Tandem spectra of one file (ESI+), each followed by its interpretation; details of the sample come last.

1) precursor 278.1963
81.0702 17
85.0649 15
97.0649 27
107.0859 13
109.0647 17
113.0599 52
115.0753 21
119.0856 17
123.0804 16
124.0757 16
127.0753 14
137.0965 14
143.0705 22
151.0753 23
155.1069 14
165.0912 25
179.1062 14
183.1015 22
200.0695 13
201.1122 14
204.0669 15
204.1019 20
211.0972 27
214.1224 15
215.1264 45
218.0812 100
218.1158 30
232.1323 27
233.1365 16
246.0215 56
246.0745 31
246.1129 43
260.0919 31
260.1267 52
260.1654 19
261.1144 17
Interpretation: Tentative composition C13H28NO5+. Another ion of the same compound would help confirm this. tR 335 s.

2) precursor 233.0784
81.0699 2 C6H9+
83.0494 2 C5H7O+
95.0856 3 C7H11+
97.0648 2 C6H9O+
105.0700 4 C8H9+
107.0855 1 C8H11+
111.0441 7 C6H7O2+
113.0597 3 C6H9O2+
115.0755 5 C6H11O2+
119.0856 2 C9H11+
123.0804 13 C8H11O+
129.0547 2 C6H9O3+
131.0855 2 C10H11+
133.0648 3 C9H9O+
137.0961 2 C9H13O+
141.0545 2 C7H9O3+
143.0705 6 C7H11O3+
145.0651 2 C10H9O+
145.1013 3
147.1168 2
151.0755 33 C9H11O2+
159.0804 2 C11H11O+
159.1167 2
161.0811 4 C7H13O4+
165.1274 1
173.0599 2 C11H9O2+
173.0957 4
183.1018 6
187.1111 3
191.1060 2
215.0703 2
215.1068 2
233.0786 100 precursor
Interpretation: Tentative composition C11H14NaO4+. Confidence 0.50. tR 339 s.

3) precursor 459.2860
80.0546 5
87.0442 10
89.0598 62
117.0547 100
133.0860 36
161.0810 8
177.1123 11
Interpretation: Fragments with one fitting formula: 161.0810 C7H13O4+, 133.0860 C6H13O3+, 117.0547 C5H9O3+, 89.0598 C4H9O2+, 87.0442 C4H7O2+. Commonly read as 133.0860 (polyethylene glycol unit), 89.0598 (polyethylene glycol unit), though other structures fit. Candidate ion formulas, none certain: C24H44O6P+, score 0.09. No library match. tR 341 s.

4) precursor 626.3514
87.0442 14 C4H7O2+
89.0598 100 C4H9O2+
107.0258 69 C4H8ClO+
117.0911 6 C6H13O2+
133.0859 57 C6H13O3+
151.0521 56 C6H12ClO2+
177.1122 15 C8H17O4+
195.0786 29 C8H16ClO3+
239.1041 5 C10H20ClO4+
Interpretation: [M+NH4]+ of C26H53ClO13; a weak lead is OCCOCCOCCOCCOCCOCCOCCOCCOCCOCCOCCOCCOCCCl or something close to it. Class: Organooxygen compounds. Confidence 0.51. tR 344 s.
Chance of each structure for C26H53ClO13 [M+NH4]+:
  OCCOCCOCCOCCOCCOCCOCCOCCOCCOCCOCCOCCOCCCl 43%
  something else 57%

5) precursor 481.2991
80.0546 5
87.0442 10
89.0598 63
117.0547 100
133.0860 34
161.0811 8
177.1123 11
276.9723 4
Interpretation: Fragments with one fitting formula: 161.0811 C7H13O4+, 133.0860 C6H13O3+, 117.0547 C5H9O3+, 89.0598 C4H9O2+, 87.0442 C4H7O2+. Commonly read as 133.0860 (polyethylene glycol unit), 89.0598 (polyethylene glycol unit), though other structures fit. No confident formula. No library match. tR 346 s.

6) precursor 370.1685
81.0701 8 C6H9+
84.0446 78 C4H6NO+
85.0108 4 C4H5S+
85.0649 7 C5H9O+
94.0652 17 C6H8N+
109.0649 11 C7H9O+
111.0263 7 C6H7S+
116.0165 4 C4H6NOS+
118.0322 4 C4H8NOS+
127.0755 13 C7H11O2+
128.0529 100 C6H10NS+
184.0792 10 C9H14NOS+
289.1433 4 C17H21O4+
307.1537 4 C17H23O5+
310.1475 8 C16H24NO3S+
335.1486 8
353.1593 7
370.1685 11 precursor
Interpretation: Ion C18H28NO5S+, likely [M+H]+ of C18H27NO5S; structure open. Confidence 0.82. tR 351 s.

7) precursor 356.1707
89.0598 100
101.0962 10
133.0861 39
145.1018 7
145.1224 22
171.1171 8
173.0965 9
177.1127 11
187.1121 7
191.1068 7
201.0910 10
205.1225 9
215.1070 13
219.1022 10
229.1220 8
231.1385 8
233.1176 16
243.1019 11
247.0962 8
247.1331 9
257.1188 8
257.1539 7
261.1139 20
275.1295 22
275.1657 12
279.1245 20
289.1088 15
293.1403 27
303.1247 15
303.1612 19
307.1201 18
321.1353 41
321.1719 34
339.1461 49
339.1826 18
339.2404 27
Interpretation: Composition C17H26NO7+; not identified further. This scan alone may not settle the call. tR 357 s.

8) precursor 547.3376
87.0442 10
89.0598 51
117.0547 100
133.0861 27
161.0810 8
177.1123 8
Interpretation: Fragments with one fitting formula: 161.0810 C7H13O4+, 133.0861 C6H13O3+, 117.0547 C5H9O3+, 89.0598 C4H9O2+, 87.0442 C4H7O2+. Commonly read as 133.0861 (polyethylene glycol unit), 89.0598 (polyethylene glycol unit), though other structures fit. Candidate ion formulas, none certain: C30H47N2O7+, score 0.45. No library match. tR 360 s.

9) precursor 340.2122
79.0545 10 C6H7+
81.0701 8 C6H9+
91.0543 16 C7H7+
93.0700 12 C7H9+
99.0442 100 C5H7O2+
105.0700 11 C8H9+
107.0493 9 C7H7O+
107.0857 8 C8H11+
117.0700 10 C9H9+
117.0911 34 C6H13O2+
119.0858 12 C9H11+
129.0911 65 C7H13O2+
131.0857 16 C10H11+
133.1013 11 C10H13+
145.1012 12 C11H13+
147.0805 10 C10H11O+
157.1013 10 C12H13+
159.1171 10 C12H15+
171.1170 12 C13H15+
199.1121 12
201.1278 8
217.1228 15
231.1382 10 C15H19O2+
245.1178 12 C15H17O3+
259.1336 15 C16H19O3+
263.1287 9 C15H19O4+
277.1436 20 C16H21O4+
286.1803 13 C18H24NO2+
287.1284 9
287.1646 8 C18H23O3+
291.1235 8
304.1909 28 C18H26NO3+
305.1393 56
305.1748 14 C18H25O4+
322.2000 54
323.1492 41
Interpretation: Ion C18H30NO5+, likely [M+H]+ of C18H29NO5; structure open. Confidence 0.83. tR 366 s.

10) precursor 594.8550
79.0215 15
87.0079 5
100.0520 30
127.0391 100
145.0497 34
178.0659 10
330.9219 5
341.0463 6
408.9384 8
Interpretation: Fragments with one fitting formula: 145.0497 C6H9O4+, 127.0391 C6H7O3+, 87.0079 C3H3O3+. No confident formula. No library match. tR 369 s.

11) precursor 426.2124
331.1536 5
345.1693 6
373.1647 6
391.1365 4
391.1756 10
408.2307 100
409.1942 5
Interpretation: Ion C21H32NO8+, likely [M+NH4]+ of C21H28O8; structure open. Some main peaks are unassigned, so the spectrum may be mixed. tR 377 s.

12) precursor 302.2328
84.0445 6 C4H6NO+
109.1013 18 C8H13+
116.0707 21 C5H10NO2+
130.0864 86 C6H12NO2+
155.1067 11 C9H15O2+
175.0754 4
190.1078 5 C8H16NO4+
207.1015 7
225.1124 4
228.1961 100 C13H26NO2+
235.0971 5
239.1280 5
253.1076 6
267.1232 6
285.1328 4
302.2328 87 precursor
Interpretation: Ion C16H32NO4+, likely [M+H]+ of C16H31NO4; structure open. Confidence 0.77. tR 381 s.

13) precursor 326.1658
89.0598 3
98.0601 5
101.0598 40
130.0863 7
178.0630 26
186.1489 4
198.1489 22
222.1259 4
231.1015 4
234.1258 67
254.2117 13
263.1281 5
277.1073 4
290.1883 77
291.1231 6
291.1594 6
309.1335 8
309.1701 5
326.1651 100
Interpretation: Neutral losses: HCl to 290.1883. Fragments with one fitting formula: 101.0598 C5H9O2+, 98.0601 C5H8NO+. No confident formula. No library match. tR 384 s.

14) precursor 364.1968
83.0493 5 C5H7O+
101.0598 24 C5H9O2+
111.0441 49 C6H7O2+
129.0547 58 C6H9O3+
147.0653 34 C6H11O4+
183.1017 13 C10H15O3+
201.1122 100 C10H17O4+
329.1621 6
Interpretation: [M+NH4]+ of C16H26O8; best candidate, uncertain: 6-[4-(5-carboxypentanoyloxy)butoxy]-6-oxohexanoic acid, O=C(O)CCCCC(=O)OCCCCOC(=O)CCCCC(=O)O. Class: Carboxylic acids and derivatives. Confidence 0.63. tR 385 s.
Chance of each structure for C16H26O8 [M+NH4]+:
  6-[4-(5-carboxypentanoyloxy)butoxy]-6-oxohexanoic acid, O=C(O)CCCCC(=O)OCCCCOC(=O)CCCCC(=O)O 63%
  6-[3-(5-carboxypentanoyloxy)butoxy]-6-oxohexanoic acid, CC(CCOC(=O)CCCCC(=O)O)OC(=O)CCCCC(=O)O 15%
  something else 22%

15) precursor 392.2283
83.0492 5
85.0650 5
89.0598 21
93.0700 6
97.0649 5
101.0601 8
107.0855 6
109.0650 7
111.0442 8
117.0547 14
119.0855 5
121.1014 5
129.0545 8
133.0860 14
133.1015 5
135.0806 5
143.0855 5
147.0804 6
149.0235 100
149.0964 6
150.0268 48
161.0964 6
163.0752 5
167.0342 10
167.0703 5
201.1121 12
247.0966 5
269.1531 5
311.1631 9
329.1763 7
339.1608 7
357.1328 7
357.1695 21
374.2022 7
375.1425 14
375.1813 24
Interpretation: Fragments with one fitting formula: 149.0964 C10H13O+, 135.0806 C9H11O+, 133.1015 C10H13+, 133.0860 C6H13O3+, 129.0545 C6H9O3+, 121.1014 C9H13+, 119.0855 C9H11+, 117.0547 C5H9O3+, 111.0442 C6H7O2+, 109.0650 C7H9O+, 107.0855 C8H11+, 101.0601 C5H9O2+, 97.0649 C6H9O+, 93.0700 C7H9+, 89.0598 C4H9O2+, 85.0650 C5H9O+, 83.0492 C5H7O+. Commonly read as 89.0598 (polyethylene glycol unit), though other structures fit. No confident formula. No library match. tR 388 s.

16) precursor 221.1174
83.0493 13 C5H7O+
85.0286 36 C4H5O2+
105.0700 5 C8H9+
121.0285 32 C7H5O2+
127.0392 4 C6H7O3+
133.1013 6 C10H13+
137.0600 5 C8H9O2+
137.0962 25 C9H13O+
161.0602 7 C10H9O2+
161.0962 100 C11H13O+
163.0755 16 C10H11O2+
165.0548 55 C9H9O3+
175.1121 5 C12H15O+
179.1069 8 C11H15O2+
189.0547 62
203.1067 51 C13H15O2+
203.1422 5
221.1173 27 precursor
Interpretation: Ion C13H17O3+, likely [M+H]+ of C13H16O3; structure open. Confidence 0.84. tR 390 s.

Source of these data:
Source given for the study: Ocean Environmental Samples
Instrument: Q Exactive
Method: Q Exactive LC-MS
Dataset: 220420 PlumesBlooms EnvMetabOrbi
